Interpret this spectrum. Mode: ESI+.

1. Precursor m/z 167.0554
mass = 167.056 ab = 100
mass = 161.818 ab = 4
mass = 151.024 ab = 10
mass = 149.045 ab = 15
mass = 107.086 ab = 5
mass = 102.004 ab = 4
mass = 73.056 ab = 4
Ion C5H11O6+, likely [M+H]+ of C5H10O6; structure open. Estimated probability 0.74. RT = 7.9 min.
Candidates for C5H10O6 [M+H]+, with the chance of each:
Xylonic acid, O=C(O)C(O)C(O)C(O)CO: 33%
none of these: 67%
Annotated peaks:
167.056: C5H11O6+ precursor
151.024: C4H7O6+ (CH4 lost)
149.045: C5H9O5+ (H2O lost)

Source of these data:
MS platform: Q Exactive HF
Method: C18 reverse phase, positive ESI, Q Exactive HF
Run type: blank
Data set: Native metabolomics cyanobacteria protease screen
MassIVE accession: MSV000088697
